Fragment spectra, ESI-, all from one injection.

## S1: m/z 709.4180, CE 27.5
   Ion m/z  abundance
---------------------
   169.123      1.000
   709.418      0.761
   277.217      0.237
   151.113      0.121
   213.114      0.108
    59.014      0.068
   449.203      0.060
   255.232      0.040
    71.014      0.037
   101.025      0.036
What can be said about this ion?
By mass alone: 169.123 C10H17O2-, 151.113 C10H15O-, 59.014 C2H3O2-. Candidate ion formulas, none certain: C39H57N4O8- (score 0.25, explains 93%).

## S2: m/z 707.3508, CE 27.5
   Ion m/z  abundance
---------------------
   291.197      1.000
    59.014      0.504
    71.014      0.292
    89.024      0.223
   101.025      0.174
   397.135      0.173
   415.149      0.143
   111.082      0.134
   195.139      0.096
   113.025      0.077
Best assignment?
Ion formula probably C33H55O16-. Confidence 0.59.
Peaks:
  59.014 C2H3O2-
  71.014 C3H3O2-
  89.024 C3H5O3-
  101.025 C4H5O3-
  111.082 C7H11O-
  113.025 C5H5O3-
  195.139 C12H19O2-
  291.197 C18H27O3-
  397.135 C15H25O12-

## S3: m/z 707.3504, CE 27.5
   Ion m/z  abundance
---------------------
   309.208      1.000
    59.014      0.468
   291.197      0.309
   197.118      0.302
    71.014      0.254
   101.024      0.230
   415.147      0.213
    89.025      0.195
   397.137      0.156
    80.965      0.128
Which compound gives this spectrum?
Ion formula probably C33H55O16-. Confidence 0.68.
Peaks:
  59.014 C2H3O2-
  71.014 C3H3O2-
  89.025 C3H5O3-
  101.024 C4H5O3-
  197.118 C11H17O3-
  291.197 C18H27O3-
  309.208 C18H29O4-
  415.147 C15H27O13-

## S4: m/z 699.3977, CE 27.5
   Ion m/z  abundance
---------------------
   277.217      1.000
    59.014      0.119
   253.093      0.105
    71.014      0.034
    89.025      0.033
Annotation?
By mass alone: 59.014 C2H3O2-. Candidate ion formulas, none certain: C36H59O13- (score 0.34, explains 88%); C37H55N4O9- (score 0.11, explains 92%).

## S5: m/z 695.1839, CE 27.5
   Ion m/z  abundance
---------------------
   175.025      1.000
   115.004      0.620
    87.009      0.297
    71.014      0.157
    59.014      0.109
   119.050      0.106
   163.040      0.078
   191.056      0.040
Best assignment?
Ion formula probably C31H35O18-. Confidence 0.81.
Peaks:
  59.014 C2H3O2-
  71.014 C3H3O2-
  87.009 C3H3O3-
  115.004 C4H3O4-
  119.050 C8H7O-
  163.040 C9H7O3-
  175.025 C6H7O6-
  191.056 C7H11O6-

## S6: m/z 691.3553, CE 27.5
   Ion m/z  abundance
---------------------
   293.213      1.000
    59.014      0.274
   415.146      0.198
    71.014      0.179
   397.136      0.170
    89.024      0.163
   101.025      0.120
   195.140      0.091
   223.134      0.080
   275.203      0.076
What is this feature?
Ion formula probably C33H55O15-. Confidence 0.80.
Peaks:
  59.014 C2H3O2-
  71.014 C3H3O2-
  89.024 C3H5O3-
  101.025 C4H5O3-
  195.140 C12H19O2-
  223.134 C13H19O3-
  293.213 C18H29O3-
  397.136 C15H25O12-
  415.146 C15H27O13-

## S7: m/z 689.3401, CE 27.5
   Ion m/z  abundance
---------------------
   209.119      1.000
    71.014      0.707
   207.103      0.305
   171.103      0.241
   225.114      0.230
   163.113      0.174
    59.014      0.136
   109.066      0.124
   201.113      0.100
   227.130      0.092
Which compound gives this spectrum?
Ion formula probably C33H53O15-. Confidence 0.81.
Peaks:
  59.014 C2H3O2-
  71.014 C3H3O2-
  109.066 C7H9O-
  163.113 C11H15O-
  171.103 C9H15O3-
  201.113 C10H17O4-
  207.103 C12H15O3-
  209.119 C12H17O3-
  225.114 C12H17O4-
  227.130 C12H19O4-

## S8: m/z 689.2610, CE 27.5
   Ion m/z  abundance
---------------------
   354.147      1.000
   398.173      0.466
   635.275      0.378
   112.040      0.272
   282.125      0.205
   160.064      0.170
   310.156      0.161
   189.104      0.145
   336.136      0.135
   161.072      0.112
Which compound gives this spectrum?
By mass alone: 112.040 C5H6NO2-.

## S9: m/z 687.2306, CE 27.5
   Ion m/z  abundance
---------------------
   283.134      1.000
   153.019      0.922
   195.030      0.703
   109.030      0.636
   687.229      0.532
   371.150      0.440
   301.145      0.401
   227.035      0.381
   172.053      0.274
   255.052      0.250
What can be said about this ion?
Candidate ion formulas, none certain: C34H39O15- (score 0.82, explains 97%); C35H35N4O11- (score 0.12, explains 100%). Top candidate: [M-H]- of C34H40O15. If C34H39O15-: assigned ions: 371.150 C21H23O6-, 301.145 C18H21O4-, 283.134 C18H19O3-, 255.052 C11H11O7-, 227.035 C13H7O4-, 195.030 C9H7O5-, 153.019 C7H5O4-, 109.030 C6H5O2-.

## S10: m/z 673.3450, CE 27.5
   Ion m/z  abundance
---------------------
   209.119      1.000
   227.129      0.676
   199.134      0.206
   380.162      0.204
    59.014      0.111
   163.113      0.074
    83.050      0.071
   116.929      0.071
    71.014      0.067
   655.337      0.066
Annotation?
Likely the lipid MGDG 24:4;O4 (C33H54O14, [M-H]-). Confidence 0.71.
Peaks:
  59.014 C2H3O2-
  71.014 C3H3O2-
  83.050 C5H7O-
  163.113 C11H15O-
  199.134 C11H19O3-
  209.119 C12H17O3-
  227.129 C12H19O4-

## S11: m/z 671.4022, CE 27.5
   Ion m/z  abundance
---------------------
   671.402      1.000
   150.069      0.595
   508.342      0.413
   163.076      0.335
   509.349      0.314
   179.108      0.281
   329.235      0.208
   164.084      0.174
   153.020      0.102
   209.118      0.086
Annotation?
C35H59O12-; most likely C35H60O12 as [M-H]-. No structure assigned. Confidence 0.72.
Peaks:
  150.069 C9H10O2-•
  153.020 C7H5O4-
  163.076 C10H11O2-
  164.084 C10H12O2-•
  179.108 C11H15O2-
  209.118 C12H17O3-
  508.342 C29H48O7-•
  509.349 C29H49O7-
  671.402 C35H59O12- precursor

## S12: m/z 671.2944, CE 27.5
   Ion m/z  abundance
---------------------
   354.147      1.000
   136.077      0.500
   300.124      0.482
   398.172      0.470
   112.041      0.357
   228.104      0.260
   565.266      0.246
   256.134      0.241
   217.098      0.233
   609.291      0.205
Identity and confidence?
By mass alone: 136.077 C8H10NO-, 112.041 C5H6NO2-.

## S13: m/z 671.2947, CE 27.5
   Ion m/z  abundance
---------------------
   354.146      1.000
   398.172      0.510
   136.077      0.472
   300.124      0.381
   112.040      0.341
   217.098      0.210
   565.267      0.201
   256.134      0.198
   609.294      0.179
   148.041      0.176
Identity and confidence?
By mass alone: 136.077 C8H10NO-, 112.040 C5H6NO2-.

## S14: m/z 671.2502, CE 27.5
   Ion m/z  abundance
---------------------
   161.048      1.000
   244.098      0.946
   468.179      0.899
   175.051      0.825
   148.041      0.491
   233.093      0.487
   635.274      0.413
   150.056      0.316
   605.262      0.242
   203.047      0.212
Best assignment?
Mass differences fit HCl to 635.274.

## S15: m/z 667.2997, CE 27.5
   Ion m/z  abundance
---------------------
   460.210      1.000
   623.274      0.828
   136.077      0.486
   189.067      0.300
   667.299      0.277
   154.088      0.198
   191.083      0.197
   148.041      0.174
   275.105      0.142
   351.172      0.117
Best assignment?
By mass alone: 154.088 C8H12NO2-, 136.077 C8H10NO-.

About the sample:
Species named by the depositors: Alsophila spinulosa
Instrument: Q Exactive
Study: Reference metabolome of Alsophila spinulosa, several tissues, redundant spectra removed
